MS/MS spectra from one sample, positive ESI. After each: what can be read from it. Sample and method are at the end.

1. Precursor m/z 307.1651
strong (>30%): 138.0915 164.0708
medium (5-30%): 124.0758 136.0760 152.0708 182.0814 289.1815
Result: Tentative composition C16H23N2O4+. Confidence 0.72. Eluted at 2.4 min.
Peak formulas, by exact mass: m/z 182.0814 C9H12NO3+; m/z 164.0708 C9H10NO2+; m/z 152.0708 C8H10NO2+; m/z 138.0915 C8H12NO+; m/z 136.0760 C8H10NO+; m/z 124.0758 C7H10NO+

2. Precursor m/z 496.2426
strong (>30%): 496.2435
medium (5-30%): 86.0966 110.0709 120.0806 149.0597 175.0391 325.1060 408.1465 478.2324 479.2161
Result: Tentative composition C27H34N3O6+. Confidence 0.70. Eluted at 2.3 min.
Peak formulas, by exact mass: m/z 496.2435 C27H34N3O6+ precursor; m/z 325.1060 C17H15N3O4+•; m/z 175.0391 C10H7O3+; m/z 149.0597 C9H9O2+; m/z 120.0806 C8H10N+; m/z 110.0709 C5H8N3+; m/z 86.0966 C5H12N+

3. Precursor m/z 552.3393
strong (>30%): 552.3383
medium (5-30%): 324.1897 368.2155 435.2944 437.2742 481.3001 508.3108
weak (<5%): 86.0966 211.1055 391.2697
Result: Likely formula C25H47N5O7 ([M+Na]+, ion C25H47N5NaO7+). Class: Carboxylic acids and derivatives. Another ion of the same compound would help confirm this. Confidence 0.88. Eluted at 2.3 min.
Peak formulas, by exact mass: m/z 552.3383 C25H47N5NaO7+ precursor; m/z 508.3108 C23H43N5NaO6+ (loss of C2H4O); m/z 481.3001 C22H42N4NaO6+ (loss of C3H5NO); m/z 437.2742 C20H38N4NaO5+; m/z 435.2944 C21H40N4NaO4+; m/z 324.1897 C14H27N3NaO4+; m/z 211.1055 C8H16N2NaO3+; m/z 86.0966 C5H12N+

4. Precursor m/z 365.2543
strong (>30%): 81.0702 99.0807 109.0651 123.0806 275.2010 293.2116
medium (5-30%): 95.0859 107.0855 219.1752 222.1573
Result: Likely formula C18H36O7 ([M+H]+, ion C18H37O7+). Confidence 0.71. Eluted at 2.5 min.
Peak formulas, by exact mass: m/z 293.2116 C18H29O3+ (loss of H8O4); m/z 275.2010 C18H27O2+ (loss of H10O5); m/z 219.1752 C15H23O+; m/z 123.0806 C8H11O+; m/z 109.0651 C7H9O+; m/z 107.0855 C8H11+; m/z 99.0807 C6H11O+; m/z 95.0859 C7H11+; m/z 81.0702 C6H9+

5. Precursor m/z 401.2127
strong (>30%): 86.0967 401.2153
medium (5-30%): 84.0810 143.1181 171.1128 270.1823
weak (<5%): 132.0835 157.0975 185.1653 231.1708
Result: Small ions: 171.1128 C8H15N2O2+, 157.0975 C7H13N2O2+, 143.1181 C7H15N2O+, 86.0967 C5H12N+, 84.0810 C5H10N+. Eluted at 2.2 min.

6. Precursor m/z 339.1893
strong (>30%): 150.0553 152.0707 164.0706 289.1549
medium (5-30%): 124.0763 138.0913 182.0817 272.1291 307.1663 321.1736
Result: Small ions: 138.0913 C8H12NO+, 124.0763 C7H10NO+. Eluted at 2.5 min.

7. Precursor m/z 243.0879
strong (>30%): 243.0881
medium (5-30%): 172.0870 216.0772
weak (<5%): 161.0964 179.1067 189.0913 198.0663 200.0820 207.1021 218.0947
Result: [M+H]+ of C12H10N4O2, probably lumichrome, Cc1cc2nc3[nH]c(=O)[nH]c(=O)c3nc2cc1C. Class: Pteridines and derivatives. Confidence 0.76. Eluted at 2.6 min.
Peak formulas, by exact mass: m/z 243.0881 C12H11N4O2+ precursor; m/z 216.0772 C11H10N3O2+ (loss of HCN); m/z 200.0820 C11H10N3O+ (loss of HNCO); m/z 198.0663 C11H8N3O+ (loss of CH3NO); m/z 172.0870 C10H10N3+ (loss of C2HNO2)
Possible structures for C12H10N4O2 [M+H]+ (probability): lumichrome, Cc1cc2nc3[nH]c(=O)[nH]c(=O)c3nc2cc1C 0.76; 8,9-dimethyl-1H-pyrimido[5,4-c]cinnoline-2,4-dione, Cc1cc2nnc3c(=O)[nH]c(=O)[nH]c3c2cc1C 0.05; none of these 0.19

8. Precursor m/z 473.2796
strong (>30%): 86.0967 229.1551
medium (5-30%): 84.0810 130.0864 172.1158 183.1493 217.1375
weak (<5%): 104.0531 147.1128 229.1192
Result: Small ions: 130.0864 C6H12NO2+, 86.0967 C5H12N+, 84.0810 C5H10N+. Candidate ion formulas, none certain: C22H41N4O5S+, score 0.18. Eluted at 2.4 min.

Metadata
Organism or sample type: Mus musculus
Instrument: Q Exactive
Preparation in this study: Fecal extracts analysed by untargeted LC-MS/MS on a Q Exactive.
This injection: medium: normal chow diet; treatment: vehicle; material: feces
Dataset: BSH diet mouse fecal QE
